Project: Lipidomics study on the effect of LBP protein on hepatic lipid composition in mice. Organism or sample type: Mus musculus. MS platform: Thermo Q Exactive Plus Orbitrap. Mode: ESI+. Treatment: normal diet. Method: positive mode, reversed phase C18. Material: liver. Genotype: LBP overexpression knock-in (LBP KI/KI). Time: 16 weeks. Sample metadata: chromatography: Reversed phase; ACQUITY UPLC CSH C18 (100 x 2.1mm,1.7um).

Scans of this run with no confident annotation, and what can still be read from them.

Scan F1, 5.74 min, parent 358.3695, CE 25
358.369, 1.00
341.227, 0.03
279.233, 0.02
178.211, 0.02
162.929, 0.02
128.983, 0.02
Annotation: Ion formula probably C22H48NO2+.

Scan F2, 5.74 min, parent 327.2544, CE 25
327.254, 1.00 [precursor]
271.227, 0.35
235.206, 0.15
225.222, 0.15
217.197, 0.21 [C16H25+ (loss of C3H10O4)]
174.993, 0.16
123.118, 0.18 [C9H15+]
121.102, 0.14 [C9H13+]
109.102, 0.29 [C8H13+]
98.985, 0.43
97.102, 0.19 [C7H13+]
95.086, 0.33 [C7H11+]
83.087, 0.21 [C6H11+]
81.071, 0.28 [C6H9+]
Annotation: Ion formula C19H35O4+; adduct and structure open. A better scan would help confirm this.

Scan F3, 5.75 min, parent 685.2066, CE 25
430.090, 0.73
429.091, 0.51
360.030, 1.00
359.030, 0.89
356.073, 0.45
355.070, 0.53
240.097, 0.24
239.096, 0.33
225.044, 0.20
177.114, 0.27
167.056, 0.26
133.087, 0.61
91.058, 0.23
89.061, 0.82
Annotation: Reads as siloxane background ion. A better scan would help confirm this.

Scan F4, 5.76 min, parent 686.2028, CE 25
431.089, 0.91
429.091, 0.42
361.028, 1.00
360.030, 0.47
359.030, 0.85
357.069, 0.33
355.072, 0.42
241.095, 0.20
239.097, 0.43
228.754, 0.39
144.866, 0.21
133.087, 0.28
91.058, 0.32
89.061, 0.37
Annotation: Small ions: 133.087 C6H13O3+, 89.061 C4H9O2+. Commonly read as 133.087 (polyethylene glycol unit), 89.061 (polyethylene glycol unit), though other structures fit.

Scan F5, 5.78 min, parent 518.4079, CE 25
483.372, 1.00 [C28H51O6+ (loss of H2O + NH3)]
459.251, 0.12
341.309, 0.08
313.275, 0.68
245.140, 0.41 [C12H21O5+]
245.105, 0.11 [C11H17O6+]
230.025, 0.13
227.129, 0.55 [C12H19O4+]
223.018, 0.08
213.888, 0.08
189.113, 0.27 [C9H17O4+]
144.876, 0.08
125.098, 0.11 [C8H13O+]
Annotation: Ion formula probably C28H56NO7+.

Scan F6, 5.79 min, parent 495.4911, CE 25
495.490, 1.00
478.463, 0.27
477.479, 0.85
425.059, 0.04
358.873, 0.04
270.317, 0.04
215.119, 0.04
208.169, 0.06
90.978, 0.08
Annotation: Ion formula probably C31H63N2O2+. A better scan would help confirm this.

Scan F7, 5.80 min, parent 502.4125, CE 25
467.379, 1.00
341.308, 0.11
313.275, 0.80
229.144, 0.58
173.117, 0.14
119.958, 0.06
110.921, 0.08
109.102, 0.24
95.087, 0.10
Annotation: Ion formula probably C28H56NO6+.

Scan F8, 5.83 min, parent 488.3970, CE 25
453.362, 0.99 [C27H49O5+ (loss of H2O + NH3)]
374.403, 0.13
327.253, 0.13
313.275, 1.00 [C19H37O3+ (loss of C8H17NO3)]
228.872, 0.19
215.129, 0.52 [C11H19O4+]
197.199, 0.13
159.102, 0.13 [C8H15O3+]
100.972, 0.11
95.086, 0.32 [C7H11+]
85.034, 0.11
Annotation: Ion formula probably C27H54NO6+.

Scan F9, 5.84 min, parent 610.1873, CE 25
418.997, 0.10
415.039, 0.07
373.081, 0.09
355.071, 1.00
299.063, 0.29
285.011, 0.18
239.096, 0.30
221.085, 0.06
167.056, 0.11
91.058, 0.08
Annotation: Reads as siloxane background ion.

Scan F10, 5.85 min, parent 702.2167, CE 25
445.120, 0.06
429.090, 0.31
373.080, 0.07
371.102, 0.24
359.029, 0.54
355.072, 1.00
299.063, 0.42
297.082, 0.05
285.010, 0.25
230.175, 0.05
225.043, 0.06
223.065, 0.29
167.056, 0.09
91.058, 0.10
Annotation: Reads as siloxane background ion.

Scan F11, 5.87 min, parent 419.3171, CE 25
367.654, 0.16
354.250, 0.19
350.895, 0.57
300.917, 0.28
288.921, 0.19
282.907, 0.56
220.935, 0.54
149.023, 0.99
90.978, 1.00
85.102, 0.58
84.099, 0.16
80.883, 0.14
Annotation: Ion formula C26H43O4+; adduct and structure open. Much of the strong signal is not assigned to this ion.

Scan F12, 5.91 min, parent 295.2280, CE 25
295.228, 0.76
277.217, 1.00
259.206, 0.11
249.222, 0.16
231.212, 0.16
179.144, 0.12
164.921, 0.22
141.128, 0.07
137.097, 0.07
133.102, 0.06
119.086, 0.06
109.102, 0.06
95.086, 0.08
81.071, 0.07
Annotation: Ion C18H31O3+, likely [M+H]+ of C18H30O3; structure open.

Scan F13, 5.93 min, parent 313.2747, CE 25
313.275, 1.00 [precursor]
295.227, 0.37
277.217, 0.28
271.228, 0.42
217.196, 0.12 [C16H25+ (loss of C3H12O3)]
123.118, 0.15 [C9H15+ (loss of C10H22O3)]
111.117, 0.11 [C8H15+]
109.102, 0.22 [C8H13+]
97.102, 0.20 [C7H13+]
95.087, 0.27 [C7H11+]
90.978, 0.15
85.102, 0.13 [C6H13+]
83.087, 0.17 [C6H11+]
81.071, 0.22 [C6H9+]
Annotation: Ion formula C19H37O3+; adduct and structure open. Possibly formed in the source. The spectrum may be mixed.

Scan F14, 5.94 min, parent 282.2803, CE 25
282.280, 1.00 [precursor]
265.254, 0.20 [C18H33O+ (loss of NH3)]
247.243, 0.17
214.006, 0.16
149.134, 0.09 [C11H17+ (loss of C7H19NO)]
135.118, 0.10 [C10H15+ (loss of C8H21NO)]
128.108, 0.07 [C7H14NO+ (loss of C11H22)]
111.118, 0.09 [C8H15+ (loss of C10H21NO)]
109.102, 0.07 [C8H13+ (loss of C10H23NO)]
97.102, 0.18 [C7H13+ (loss of C11H23NO)]
95.086, 0.14 [C7H11+ (loss of C11H25NO)]
90.977, 0.13
83.087, 0.11 [C6H11+ (loss of C12H25NO)]
81.071, 0.08 [C6H9+]
Annotation: Ion formula C18H36NO+; adduct and structure open. Likely class: Fatty Acyls.

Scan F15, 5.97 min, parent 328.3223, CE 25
328.322, 1.00 [precursor]
311.222, 0.08
293.213, 0.10
283.264, 0.41 [C18H35O2+ (loss of C2H7N)]
283.175, 0.06
275.201, 0.08
272.232, 0.09
228.861, 0.08
133.086, 0.08
123.118, 0.05 [C9H15+]
98.985, 0.05
90.092, 0.12 [C4H12NO+]
89.061, 0.07
81.071, 0.07 [C6H9+]
Annotation: Ion formula probably C20H42NO2+. This ion alone may not settle the call. The spectrum may be mixed.
